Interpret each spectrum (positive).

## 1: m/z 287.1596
81.0699 (98) (C6H9+)
83.0603 (65) (C4H7N2+)
84.0444 (207) (C4H6NO+)
95.0855 (211) (C7H11+ (loss of C6H12N2O5))
99.0804 (631) (C6H11O+ (loss of C7H12N2O4))
101.0710 (293) (C4H9N2O+ (loss of C9H14O4))
102.0549 (77) (C4H8NO2+ (loss of C9H15NO3))
123.0804 (441) (C8H11O+ (loss of C5H12N2O4))
129.0658 (471) (C5H9N2O2+ (loss of C8H14O3))
130.0499 (999) (C5H8NO3+ (loss of C8H15NO2))
140.1070 (107) (C8H14NO+ (loss of C5H9NO4))
141.0910 (389) (C8H13O2+ (loss of C5H10N2O3))
147.0764 (644) (C5H11N2O3+ (loss of C8H12O2))
158.1175 (321) (C8H16NO2+ (loss of C5H7NO3))
224.1290 (61) (C12H18NO3+ (loss of CH5NO2))
226.1068 (50) (C11H16NO4+ (loss of C2H7NO))
242.1387 (66) (C12H20NO4+ (loss of CH3NO))
243.1343 (61) (C11H19N2O4+ (loss of C2H4O))
252.1226 (127) (C13H18NO4+ (loss of H2O + NH3))
269.1491 (234) (C13H21N2O4+ (loss of H2O))
270.1328 (71) (C13H20NO5+ (loss of NH3))
287.1606 (366) (C13H23N2O5+ precursor)
Likely formula C13H22N2O5 ([M+H]+, ion C13H23N2O5+). Likely class: Carboxylic acids and derivatives. Retention time: 8.3 min.

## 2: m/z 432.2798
89.0597 (995) (C4H9O2+ (*CCOCCO))
133.0859 (999) (C6H13O3+ (*CCOCCOCCO))
177.1122 (388) (C8H17O4+ (*CCOCCOCCOCCO))
221.1386 (60) (C10H21O5+ (*CCOCCOCCOCCOCCO))
283.1747 (52) (C12H27O7+ (*OCCOCCOCCOCCOCCOCCO))
327.2013 (50) (C14H31O8+ (*OCCOCCOCCOCCOCCOCCOCCO))
371.2271 (652) (C16H35O9+ (*OCCOCCOCCOCCOCCOCCOCCOCCO))
[M+NH4]+ of C18H38O10, probably Nonaethylene glycol, OCCOCCOCCOCCOCCOCCOCCOCCOCCO. Retention time: 9.0 min.
Structure candidates for C18H38O10 [M+NH4]+, most likely first: Nonaethylene glycol, OCCOCCOCCOCCOCCOCCOCCOCCOCCO: 86%; other: 14%

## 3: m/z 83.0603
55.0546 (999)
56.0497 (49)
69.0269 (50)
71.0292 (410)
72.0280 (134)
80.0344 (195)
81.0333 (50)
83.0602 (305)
Likely formula C4H6N2 ([M+H]+, ion C4H7N2+). Retention time: 9.1 min.

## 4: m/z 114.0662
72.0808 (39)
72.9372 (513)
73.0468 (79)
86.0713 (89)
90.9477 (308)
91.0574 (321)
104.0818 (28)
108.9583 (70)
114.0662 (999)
Ion formula probably C4H8N3O+. The call may need more than this one scan. Some main peaks are unassigned, so the spectrum may be mixed. Retention time: 8.2 min.

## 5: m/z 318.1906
60.0811 (108) (C3H10N+)
83.0854 (28) (C6H11+)
85.0284 (166) (C4H5O2+)
111.0803 (40) (C7H11O+)
139.0754 (37) (C8H11O2+ (loss of C7H17NO4))
144.1018 (20) (C7H14NO2+ (loss of C8H14O4))
157.0859 (161) (C8H13O3+ (loss of C7H15NO3))
175.0965 (391) (C8H15O4+ (loss of C7H13NO2))
213.1127 (34) (C11H17O4+ (loss of C4H11NO2))
241.1071 (35) (C12H17O5+ (loss of C3H11NO))
259.1175 (204) (C12H19O6+ (loss of C3H9N))
318.1913 (999) (C15H28NO6+ precursor)
A weak lead: CAR 8:1;O2, C15H27NO6, [M+H]+. Retention time: 8.9 min.

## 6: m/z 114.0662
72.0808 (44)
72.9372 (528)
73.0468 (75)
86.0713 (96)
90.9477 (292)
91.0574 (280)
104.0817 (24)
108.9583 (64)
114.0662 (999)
Ion formula probably C4H8N3O+. The call may need more than this one scan. Some main peaks are unassigned, so the spectrum may be mixed. Retention time: 7.8 min.

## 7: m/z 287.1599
81.0699 (88) (C6H9+)
84.0444 (227) (C4H6NO+)
86.0966 (80) (C5H12N+)
95.0856 (182) (C7H11+ (loss of C6H12N2O5))
99.0804 (552) (C6H11O+ (loss of C7H12N2O4))
101.0709 (266) (C4H9N2O+ (loss of C9H14O4))
102.0549 (62) (C4H8NO2+ (loss of C9H15NO3))
123.0804 (373) (C8H11O+ (loss of C5H12N2O4))
127.0503 (45) (C5H7N2O2+ (loss of C8H16O3))
129.0657 (286) (C5H9N2O2+ (loss of C8H14O3))
130.0500 (999) (C5H8NO3+ (loss of C8H15NO2))
140.1075 (108) (C8H14NO+ (loss of C5H9NO4))
141.0911 (259) (C8H13O2+ (loss of C5H10N2O3))
147.0764 (773) (C5H11N2O3+ (loss of C8H12O2))
158.1181 (201) (C8H16NO2+ (loss of C5H7NO3))
241.1373 (72)
242.1384 (40) (C12H20NO4+ (loss of CH3NO))
243.1342 (45) (C11H19N2O4+ (loss of C2H4O))
252.1224 (126) (C13H18NO4+ (loss of H2O + NH3))
269.1497 (213) (C13H21N2O4+ (loss of H2O))
270.1317 (43)
287.1611 (246) (C13H23N2O5+ precursor)
Likely formula C13H22N2O5 ([M+H]+, ion C13H23N2O5+). Likely class: Carboxylic acids and derivatives. Retention time: 8.1 min.

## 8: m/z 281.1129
70.0288 (391) (C3H4NO+)
74.0236 (97) (C2H4NO2+)
120.0808 (999) (C8H10N+ (loss of C5H7NO5))
166.0862 (855) (C9H12NO2+ (loss of C4H5NO3))
189.1023 (75) (C11H13N2O+ (loss of C2H4O4))
218.0813 (41) (C12H12NO3+ (loss of CH5NO2))
235.1075 (838) (C12H15N2O3+ (loss of CH2O2))
281.1132 (282) (C13H17N2O5+ precursor)
[M+H]+ of C13H16N2O5; best candidate, uncertain: beta-aspartyl-phenylalanine, NC(CC(=O)NC(Cc1ccccc1)C(=O)O)C(=O)O. Retention time: 8.5 min.
Structure candidates for C13H16N2O5 [M+H]+, most likely first: beta-aspartyl-phenylalanine, NC(CC(=O)NC(Cc1ccccc1)C(=O)O)C(=O)O: 62%; Asp-Phe, NC(CC(=O)O)C(=O)NC(Cc1ccccc1)C(=O)O: 5%; other: 33%

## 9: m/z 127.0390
53.0390 (31) (C4H5+ (loss of C2H2O3))
53.9394 (9)
55.0182 (31) (C3H3O+ (loss of C3H4O2))
55.0546 (10) (C4H7+ (loss of C2O3))
57.0338 (29) (C3H5O+ (loss of C3H2O2))
61.0286 (9) (C2H5O2+ (loss of C4H2O))
67.0544 (19)
71.0492 (54) (C4H7O+ (loss of C2O2))
79.0543 (21)
81.0336 (42) (C5H5O+ (loss of CH2O2))
81.0699 (153)
83.0491 (23) (C5H7O+ (loss of CO2))
84.0444 (14)
84.0806 (9)
85.0284 (80) (C4H5O2+ (loss of C2H2O))
85.0648 (28)
99.0443 (45) (C5H7O2+ (loss of CO))
109.0284 (37) (C6H5O2+ (loss of H2O))
109.0646 (25)
110.0238 (19)
116.9723 (10)
127.0391 (999) (C6H7O3+ precursor)
The ion is C6H7O3+. Retention time: 7.7 min.

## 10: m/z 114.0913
55.0546 (113) (C4H7+ (loss of C2H5NO))
72.0808 (999) (C4H10N+ (loss of C2H2O))
72.9371 (380)
73.0468 (73)
86.0713 (82)
90.9477 (196)
91.0573 (246)
114.0913 (239) (C6H12NO+ precursor)
Likely formula C6H11NO ([M+H]+, ion C6H12NO+). A better scan would help confirm this. Retention time: 8.5 min.
Structure candidates, most likely first: Caprolactam, OC1=NCCCCC1 as [M+H]+: 34%; Leucine, CC(C)CC(N)C(=O)O as [M+H-H2O]+: 5%; Aminocaproic acid, NCCCCCC(=O)O as [M+H-H2O]+: 4%; other: 57%

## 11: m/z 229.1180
69.0700 (41) (C5H9+ (loss of C5H8N2O4))
70.0652 (54) (C4H8N+ (loss of C6H9NO4))
72.0807 (46) (C4H10N+ (loss of C6H7NO4))
86.0962 (47) (C5H12N+ (loss of C5H5NO4))
103.0545 (61) (C8H7+ (loss of C2H10N2O4))
115.0501 (312) (C4H7N2O2+ (loss of C6H10O2))
131.0491 (313) (C9H7O+ (loss of CH10N2O3))
138.0912 (102) (C8H12NO+ (loss of C2H5NO3))
149.0599 (81) (C9H9O2+ (loss of CH8N2O2))
155.1178 (685) (C8H15N2O+ (loss of C2H2O3))
163.0258 (62)
165.0891 (75)
183.0650 (44) (C9H11O4+ (loss of CH6N2))
183.1127 (999) (C9H15N2O2+ (loss of CH2O2))
208.0491 (74)
211.0593 (76)
217.0546 (48)
Likely formula C10H16N2O4 ([M+H]+, ion C10H17N2O4+). Retention time: 8.4 min.

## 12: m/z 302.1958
60.0811 (78) (C3H10N+)
62.0603 (47) (C2H8NO+)
85.0285 (154) (C4H5O2+)
102.0914 (642) (C5H12NO+)
113.0598 (34) (C6H9O2+ (loss of C9H19NO3))
123.1168 (165) (C9H15+ (loss of C6H13NO5))
126.0550 (173) (C6H8NO2+ (loss of C9H20O3))
141.0547 (67) (C7H9O3+ (loss of C8H19NO2))
213.0210 (26)
225.0757 (43)
225.1124 (35) (C12H17O4+ (loss of C3H11NO))
243.0861 (131)
302.1962 (999) (C15H28NO5+ precursor)
Likely formula C15H27NO5 ([M+H]+, ion C15H28NO5+). Retention time: 7.8 min.
Structure candidates for C15H27NO5 [M+H]+, most likely first: CC1(C)CC(OC(=O)CCC(=O)O)CC(C)(C)N1CCO: 24%; other: 76%

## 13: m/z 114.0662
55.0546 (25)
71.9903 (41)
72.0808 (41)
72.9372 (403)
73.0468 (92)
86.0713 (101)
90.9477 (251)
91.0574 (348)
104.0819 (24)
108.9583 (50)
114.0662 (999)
Ion formula probably C4H8N3O+. The call may need more than this one scan. Retention time: 8.9 min.

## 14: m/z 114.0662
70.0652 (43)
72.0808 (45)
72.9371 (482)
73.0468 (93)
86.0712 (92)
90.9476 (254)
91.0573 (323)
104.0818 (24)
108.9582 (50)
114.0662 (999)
The ion is C4H8N3O+. A better scan would help confirm this. Retention time: 8.4 min.

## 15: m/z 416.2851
89.0597 (786) (C4H9O2+)
103.0388 (67) (C4H7O3+)
133.0859 (999) (C6H13O3+)
177.1121 (349) (C8H17O4+)
221.1387 (43) (C10H21O5+ (loss of C8H21NO4))
240.0326 (187)
327.2025 (52) (C14H31O8+ (loss of C4H11NO))
371.2270 (586) (C16H35O9+ (loss of C2H7N))
385.2072 (51)
416.2868 (146) (C18H42NO9+ precursor)
Likely formula C18H38O9 ([M+NH4]+, ion C18H42NO9+). Retention time: 9.1 min.
Structure candidates for C18H38O9 [M+NH4]+, most likely first: 3,6,9,12,15,18,21,24-octaoxahexacosan-1-ol, CCOCCOCCOCCOCCOCCOCCOCCOCCO: 41%; other: 59%

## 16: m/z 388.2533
62.0604 (60)
89.0597 (886) (C4H9O2+ (*CCOCCO))
125.1519 (41)
133.0859 (999) (C6H13O3+ (*CCOCCOCCO))
148.1121 (73)
177.1118 (262) (C8H17O4+ (*CCOCCOCCOCCO))
212.1307 (56)
221.1382 (47)
239.1484 (62) (C10H23O6+ (*OCCOCCOCCOCCOCCO))
327.1649 (66)
327.2018 (687) (C14H31O8+ (*OCCOCCOCCOCCOCCOCCOCCO))
[M+NH4]+ of C16H34O9, probably Octaethylene glycol, OCCOCCOCCOCCOCCOCCOCCOCCO. Retention time: 8.7 min.
Structure candidates for C16H34O9 [M+NH4]+, most likely first: Octaethylene glycol, OCCOCCOCCOCCOCCOCCOCCOCCO: 87%; other: 13%

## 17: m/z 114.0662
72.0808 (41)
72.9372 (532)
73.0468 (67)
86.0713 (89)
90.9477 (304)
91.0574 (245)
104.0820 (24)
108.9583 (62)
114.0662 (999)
Ion formula probably C4H8N3O+. The call may need more than this one scan. Some main peaks are unassigned, so the spectrum may be mixed. Retention time: 7.9 min.

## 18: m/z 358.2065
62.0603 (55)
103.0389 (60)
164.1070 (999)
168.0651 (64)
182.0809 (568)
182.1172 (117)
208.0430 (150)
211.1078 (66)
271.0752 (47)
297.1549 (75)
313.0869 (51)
Low-mass fragments fit 164.1070 C10H14NO+, 103.0389 C4H7O3+, 62.0603 C2H8NO+. Candidate ion formulas, none certain: C14H32NO9+, score 0.36. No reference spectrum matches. Retention time: 8.5 min.

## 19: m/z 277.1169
85.0283 (35) (C4H5O2+ (loss of C10H12N2O2))
128.0706 (294) (C6H10NO2+ (loss of C8H7NO2))
185.1071 (42) (C12H13N2+ (loss of C2H4O4))
189.0996 (20)
231.1128 (303) (C13H15N2O2+ (loss of CH2O2))
259.1063 (21)
277.1179 (999) (C14H17N2O4+ precursor)
Ion formula probably C14H17N2O4+. Retention time: 8.2 min.

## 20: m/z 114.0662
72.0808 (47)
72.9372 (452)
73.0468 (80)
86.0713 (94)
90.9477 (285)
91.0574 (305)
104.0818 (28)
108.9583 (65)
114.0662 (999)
Ion formula probably C4H8N3O+. The call may need more than this one scan. Some main peaks are unassigned, so the spectrum may be mixed. Retention time: 8.1 min.

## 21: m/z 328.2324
85.0285 (66) (C4H5O2+)
89.0597 (510) (C4H9O2+)
110.0600 (232)
133.0860 (618) (C6H13O3+ (loss of C8H21NO4))
152.0706 (728) (C8H10NO2+ (loss of C6H24O5))
177.1123 (264) (C8H17O4+ (loss of C6H17NO3))
195.1229 (66) (C8H19O5+ (loss of C6H15NO2))
239.1493 (52) (C10H23O6+ (loss of C4H11NO))
283.1749 (999) (C12H27O7+ (loss of C2H7N))
328.2346 (76) (C14H34NO7+ precursor)
Ion formula probably C14H34NO7+. Likely class: Organooxygen compounds. A better scan would help confirm this. Retention time: 8.5 min.

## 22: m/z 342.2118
85.0283 (102) (C4H5O2+)
87.0440 (73) (C4H7O2+)
89.0597 (468) (C4H9O2+)
103.0389 (821) (C4H7O3+)
131.0701 (165) (C6H11O3+)
133.0859 (328) (C6H13O3+)
147.0650 (148) (C6H11O4+ (loss of C8H21NO4))
163.0967 (67) (C7H15O4+ (loss of C7H17NO4))
165.0549 (69) (C9H9O3+ (loss of C5H23NO5))
165.1124 (52) (C7H17O4+ (loss of C7H15NO4))
166.0580 (123)
166.0862 (112) (C9H12NO2+ (loss of C5H20O6))
175.0962 (221) (C8H15O4+ (loss of C6H17NO4))
177.1120 (217) (C8H17O4+ (loss of C6H15NO4))
181.0859 (71) (C10H13O3+ (loss of C4H19NO5))
191.0916 (126)
235.1169 (63)
251.1485 (148) (C11H23O6+ (loss of C3H9NO2))
265.1285 (49) (C11H21O7+ (loss of C3H11NO))
269.1593 (216) (C11H25O7+ (loss of C3H7NO))
279.1440 (121) (C12H23O7+ (loss of C2H9NO))
297.1541 (999) (C12H25O8+ (loss of C2H7N))
[M+NH4]+ of C14H28O8; a weak lead is CCOC(=O)COCCOCCOCCOCCOCCO or something close to it. Retention time: 8.6 min.
Structure candidates for C14H28O8 [M+NH4]+, most likely first: CCOC(=O)COCCOCCOCCOCCOCCO: 42%; other: 58%

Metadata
Organism or sample type: Homo sapiens
Treatment: nonsmokers
Material: urine
Method: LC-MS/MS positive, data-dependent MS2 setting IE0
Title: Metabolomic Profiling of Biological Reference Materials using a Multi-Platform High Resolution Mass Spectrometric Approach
